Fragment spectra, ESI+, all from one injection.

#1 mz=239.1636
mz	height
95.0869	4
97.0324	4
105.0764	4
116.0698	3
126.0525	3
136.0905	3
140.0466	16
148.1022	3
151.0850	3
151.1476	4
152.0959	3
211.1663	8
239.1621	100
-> Best ion formula, uncertain: C14H23O3+. Elutes at 8.6 min.

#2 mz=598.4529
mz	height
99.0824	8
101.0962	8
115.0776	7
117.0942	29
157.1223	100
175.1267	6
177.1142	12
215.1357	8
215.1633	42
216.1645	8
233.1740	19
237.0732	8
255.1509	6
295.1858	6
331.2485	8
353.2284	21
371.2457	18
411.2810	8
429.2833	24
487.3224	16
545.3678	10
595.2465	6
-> Best ion formula, uncertain: C30H64NO10+. Elutes at 10.7 min.
Peaks:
101.0962 = C6H13O+
157.1223 = C9H17O2+
177.1142 = C11H15NO+•
215.1633 = C12H23O3+
233.1740 = C12H25O4+

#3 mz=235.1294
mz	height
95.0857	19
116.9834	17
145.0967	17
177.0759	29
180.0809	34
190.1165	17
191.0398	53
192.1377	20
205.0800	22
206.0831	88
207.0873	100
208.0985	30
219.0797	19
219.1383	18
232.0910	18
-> Low-mass fragments fit 145.0967 C6H13N2O2+, 95.0857 C7H11+. Elutes at 7.5 min.

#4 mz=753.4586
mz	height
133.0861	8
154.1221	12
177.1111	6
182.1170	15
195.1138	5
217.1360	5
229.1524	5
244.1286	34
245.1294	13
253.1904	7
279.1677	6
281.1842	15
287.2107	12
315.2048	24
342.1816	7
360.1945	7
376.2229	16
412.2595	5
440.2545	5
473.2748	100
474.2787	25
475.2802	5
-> Low-mass fragments fit 154.1221 C9H16NO+, 133.0861 C6H13O3+. Elutes at 7.3 min.

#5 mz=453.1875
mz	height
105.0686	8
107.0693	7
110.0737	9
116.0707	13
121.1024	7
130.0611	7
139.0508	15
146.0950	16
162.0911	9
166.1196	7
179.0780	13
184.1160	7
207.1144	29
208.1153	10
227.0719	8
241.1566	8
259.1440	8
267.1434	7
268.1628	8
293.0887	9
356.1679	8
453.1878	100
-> Low-mass fragments fit 116.0707 C5H10NO2+. Elutes at 7.5 min.

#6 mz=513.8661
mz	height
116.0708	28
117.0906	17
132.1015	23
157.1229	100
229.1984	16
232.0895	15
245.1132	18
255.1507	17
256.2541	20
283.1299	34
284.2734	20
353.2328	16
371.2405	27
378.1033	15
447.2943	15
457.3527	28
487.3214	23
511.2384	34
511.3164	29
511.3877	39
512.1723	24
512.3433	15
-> Low-mass fragments fit 132.1015 C6H14NO2+, 117.0906 C6H13O2+, 116.0708 C5H10NO2+. Elutes at 10.0 min.

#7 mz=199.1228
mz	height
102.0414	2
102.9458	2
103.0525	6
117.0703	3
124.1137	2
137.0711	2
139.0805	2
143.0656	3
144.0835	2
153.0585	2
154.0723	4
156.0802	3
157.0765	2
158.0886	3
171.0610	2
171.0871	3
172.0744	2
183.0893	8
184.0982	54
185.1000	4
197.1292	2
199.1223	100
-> Likely formula C13H14N2 ([M+H]+, ion C13H15N2+). Elutes at 8.2 min.
Peaks:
117.0703 = C9H9+
156.0802 = C11H10N+
157.0765 = C10H9N2+
184.0982 = C12H12N2+•
199.1223 = C13H15N2+ (precursor)

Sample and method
Sample origin: Cutibacterium acnes
Mass spectrometer: maXis
Study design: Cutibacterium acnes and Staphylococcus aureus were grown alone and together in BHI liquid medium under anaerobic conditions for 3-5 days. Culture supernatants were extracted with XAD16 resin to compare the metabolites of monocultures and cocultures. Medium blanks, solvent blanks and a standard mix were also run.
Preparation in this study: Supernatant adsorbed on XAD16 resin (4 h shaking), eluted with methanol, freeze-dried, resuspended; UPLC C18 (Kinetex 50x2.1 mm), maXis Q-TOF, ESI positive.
Strain: KPA171202
Setting: anaerobic culture
Medium: BHI liquid medium
Material: culture supernatant XAD16 extract
Method: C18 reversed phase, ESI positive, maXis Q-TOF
Treatment: monoculture
Project: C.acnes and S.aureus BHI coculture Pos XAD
